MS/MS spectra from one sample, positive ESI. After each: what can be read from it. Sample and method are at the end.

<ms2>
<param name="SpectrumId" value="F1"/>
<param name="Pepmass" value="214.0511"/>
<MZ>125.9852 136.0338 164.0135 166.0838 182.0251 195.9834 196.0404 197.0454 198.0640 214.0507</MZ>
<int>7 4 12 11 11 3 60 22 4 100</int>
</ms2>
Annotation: C9H12NO3S+; most likely C9H11NO3S as [M+H]+. No structure assigned. This scan alone may not settle the call. Estimated probability 0.83. Retention 154 s.
Structure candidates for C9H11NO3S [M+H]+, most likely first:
0.16 COc1cc2c(cc1OC)S(=O)CN2 (in silico)
0.84 other
Assigned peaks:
214.0507 = C9H12NO3S+ precursor
196.0404 = C9H10NO2S+ (H2O lost)
182.0251 = C8H8NO2S+ (CH4O lost)
166.0838 = C9H12NO2+ (OS lost)

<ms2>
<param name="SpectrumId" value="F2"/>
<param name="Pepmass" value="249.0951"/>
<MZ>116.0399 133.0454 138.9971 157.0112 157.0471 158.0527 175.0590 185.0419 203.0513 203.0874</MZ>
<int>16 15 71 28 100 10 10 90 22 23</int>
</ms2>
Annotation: C10H17O7+; most likely C10H16O7 as [M+H]+. No structure assigned. This scan alone may not settle the call. Estimated probability 0.89. Retention 155 s.
Structure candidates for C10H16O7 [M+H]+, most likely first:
0.19 CCOC(=O)CC(O)(CC(=O)OCC)C(=O)O
0.10 5-ethoxy-3-ethoxycarbonyl-3-hydroxy-5-oxopentanoic acid, CCOC(=O)CC(O)(CC(=O)O)C(=O)OCC
0.03 2-ethoxy-2-(2-ethoxy-2-oxoethyl)butanedioic acid, CCOC(=O)CC(CC(=O)O)(OCC)C(=O)O
0.68 other
Assigned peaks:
185.0419 = C8H9O5+ (C2H8O2 lost)
175.0590 = C7H11O5+ (C3H6O2 lost)
157.0471 = C7H9O4+ (C3H8O3 lost)

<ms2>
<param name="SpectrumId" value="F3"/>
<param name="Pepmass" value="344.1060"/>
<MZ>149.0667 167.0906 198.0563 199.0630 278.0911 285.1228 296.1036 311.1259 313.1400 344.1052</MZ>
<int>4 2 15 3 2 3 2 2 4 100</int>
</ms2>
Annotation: Tentative composition C17H18N3O3S+. Estimated probability 0.57. Retention 156 s.
Assigned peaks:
344.1052 = C17H18N3O3S+ precursor
285.1228 = C16H17N2O3+ (CHNS lost)
278.0911 = C16H12N3O2+ (CH6OS lost)
198.0563 = C9H12NO2S+ (C8H6N2O lost)

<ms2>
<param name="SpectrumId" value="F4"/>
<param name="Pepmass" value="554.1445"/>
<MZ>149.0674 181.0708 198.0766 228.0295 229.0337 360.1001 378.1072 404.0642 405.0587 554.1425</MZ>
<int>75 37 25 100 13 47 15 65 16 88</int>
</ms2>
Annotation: Tentative composition C23H28N3O11S+. Estimated probability 0.58. Retention 158 s.
Assigned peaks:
554.1425 = C23H28N3O11S+ precursor
181.0708 = C6H13O6+

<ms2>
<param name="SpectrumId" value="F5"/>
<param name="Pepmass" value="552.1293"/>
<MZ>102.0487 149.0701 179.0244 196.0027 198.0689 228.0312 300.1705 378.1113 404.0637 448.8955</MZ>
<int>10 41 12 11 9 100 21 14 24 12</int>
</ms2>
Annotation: Tentative composition C23H26N3O11S+. This scan alone may not settle the call. Estimated probability 0.81. Retention 159 s.
Assigned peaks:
228.0312 = C9H10NO4S+
198.0689 = C8H12N3OS+
149.0701 = C8H9N2O+

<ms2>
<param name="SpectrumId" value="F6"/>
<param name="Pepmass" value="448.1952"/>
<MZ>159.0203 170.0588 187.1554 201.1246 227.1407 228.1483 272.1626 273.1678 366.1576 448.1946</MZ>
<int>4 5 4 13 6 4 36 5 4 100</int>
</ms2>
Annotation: C23H30NO8+; most likely C23H29NO8 as [M+H]+. No structure assigned. This scan alone may not settle the call. Estimated probability 0.87. Retention 163 s.
Assigned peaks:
448.1946 = C23H30NO8+ precursor
272.1626 = C17H22NO2+ (C6H8O6 lost)
227.1407 = C16H19O+
201.1246 = C14H17O+
170.0588 = C11H8NO+

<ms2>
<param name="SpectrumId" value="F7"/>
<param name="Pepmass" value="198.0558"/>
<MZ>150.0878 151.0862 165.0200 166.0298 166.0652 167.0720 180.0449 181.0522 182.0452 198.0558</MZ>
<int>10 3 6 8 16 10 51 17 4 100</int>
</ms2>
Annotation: Tentative composition C9H12NO2S+. This scan alone may not settle the call. Retention 164 s.

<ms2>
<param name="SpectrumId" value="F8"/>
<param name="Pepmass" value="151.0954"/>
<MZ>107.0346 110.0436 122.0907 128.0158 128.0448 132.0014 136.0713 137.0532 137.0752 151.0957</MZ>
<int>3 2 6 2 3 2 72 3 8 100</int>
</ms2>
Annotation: Tentative composition C6H15O4+. This scan alone may not settle the call. Estimated probability 0.72. Retention 164 s.
Structure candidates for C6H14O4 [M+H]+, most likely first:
0.09 Triethylene glycol, OCCOCCOCCO
0.03 4-(hydroxymethyl)pentane-1,2,5-triol, OCC(O)CC(CO)CO
0.88 other
Assigned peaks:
151.0957 = C6H15O4+ precursor
107.0346 = C3H7O4+ (C3H8 lost)

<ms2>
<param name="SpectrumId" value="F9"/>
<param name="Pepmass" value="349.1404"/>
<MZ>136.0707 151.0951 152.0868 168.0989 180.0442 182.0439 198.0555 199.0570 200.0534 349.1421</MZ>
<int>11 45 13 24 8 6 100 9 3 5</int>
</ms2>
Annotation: Tentative composition C20H22NaO4+. Another ion of the same compound would help confirm this. Some main peaks are unassigned, so the spectrum may be mixed. Retention 165 s.

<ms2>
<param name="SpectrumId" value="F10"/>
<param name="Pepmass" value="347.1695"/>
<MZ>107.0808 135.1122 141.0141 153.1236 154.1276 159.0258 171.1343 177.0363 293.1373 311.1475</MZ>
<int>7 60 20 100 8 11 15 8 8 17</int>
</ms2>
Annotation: Tentative composition C16H27O8+. This scan alone may not settle the call. Some main peaks are unassigned, so the spectrum may be mixed. Retention 167 s.

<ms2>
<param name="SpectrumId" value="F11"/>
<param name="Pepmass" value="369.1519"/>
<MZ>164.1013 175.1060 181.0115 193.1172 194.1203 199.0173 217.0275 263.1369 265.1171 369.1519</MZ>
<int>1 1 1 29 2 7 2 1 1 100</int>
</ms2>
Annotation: Ion formula C16H26NaO8+; adduct and structure open. This scan alone may not settle the call. Estimated probability 0.93. Retention 167 s.
Assigned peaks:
369.1519 = C16H26NaO8+ precursor
193.1172 = C10H18NaO2+ (C6H8O6 lost)

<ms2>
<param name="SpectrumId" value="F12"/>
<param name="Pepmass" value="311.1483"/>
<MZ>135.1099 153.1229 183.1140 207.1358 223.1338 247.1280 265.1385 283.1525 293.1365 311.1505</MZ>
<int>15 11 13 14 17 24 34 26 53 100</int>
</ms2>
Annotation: Tentative composition C16H23O6+. This scan alone may not settle the call. Retention 167 s.

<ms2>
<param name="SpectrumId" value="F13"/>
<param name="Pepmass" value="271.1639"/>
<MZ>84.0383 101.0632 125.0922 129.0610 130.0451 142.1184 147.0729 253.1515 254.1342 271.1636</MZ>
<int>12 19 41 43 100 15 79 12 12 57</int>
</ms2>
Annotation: Tentative composition C13H23N2O4+. This scan alone may not settle the call. Some main peaks are unassigned, so the spectrum may be mixed. Retention 167 s.

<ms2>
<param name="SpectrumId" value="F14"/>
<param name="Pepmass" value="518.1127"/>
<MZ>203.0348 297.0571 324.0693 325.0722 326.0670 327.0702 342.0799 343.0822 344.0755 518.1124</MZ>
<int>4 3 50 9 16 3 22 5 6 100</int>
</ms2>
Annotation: Tentatively 1-hydroxymidazolam beta-glucuronide, O=C(O)C1OC(OCc2ncc3n2-c2ccc(Cl)cc2C(c2ccccc2F)=NC3)C(O)C(O)C1O or a related isomer (C24H21ClFN3O7, [M+H]+). Class: Benzodiazepines. Estimated probability 0.67. Retention 168 s.
Structure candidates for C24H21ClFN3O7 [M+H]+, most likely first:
0.67 1-hydroxymidazolam beta-glucuronide, O=C(O)C1OC(OCc2ncc3n2-c2ccc(Cl)cc2C(c2ccccc2F)=NC3)C(O)C(O)C1O
0.05 4-hydroxymidazolam beta-glucuronide, Cc1ncc2n1-c1ccc(Cl)cc1C(c1ccccc1F)=NC2OC1OC(C(=O)O)C(O)C(O)C1O
0.28 other
Assigned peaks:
518.1124 = C24H22ClFN3O7+ precursor
342.0799 = C18H14ClFN3O+ (C6H8O6 lost)
324.0693 = C18H12ClFN3+ (C6H10O7 lost)

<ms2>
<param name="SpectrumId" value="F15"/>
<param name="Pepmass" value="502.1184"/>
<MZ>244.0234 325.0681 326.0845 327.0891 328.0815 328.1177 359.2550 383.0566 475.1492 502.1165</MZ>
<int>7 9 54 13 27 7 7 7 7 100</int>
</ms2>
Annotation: [M+H]+ of C24H21ClFN3O6; best candidate, uncertain: Cc1n2c(c[n+]1C1OC(C(=O)[O-])C(O)C(O)C1O)CN=C(c1ccccc1F)c1cc(Cl)ccc1-2. This scan alone may not settle the call. Estimated probability 0.63. Retention 171 s.
Structure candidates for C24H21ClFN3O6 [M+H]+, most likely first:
0.63 Cc1n2c(c[n+]1C1OC(C(=O)[O-])C(O)C(O)C1O)CN=C(c1ccccc1F)c1cc(Cl)ccc1-2
0.37 other
Assigned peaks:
502.1165 = C24H22ClFN3O6+ precursor
326.0845 = C18H14ClFN3+ (C6H8O6 lost)
325.0681 = C18H13O6+ (C6H9ClFN3 lost)

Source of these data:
Organism or sample type: Homo sapiens
Mass spectrometer: maXis
Clinical group: healthy
Material: urine
Project: DrugMetabolism
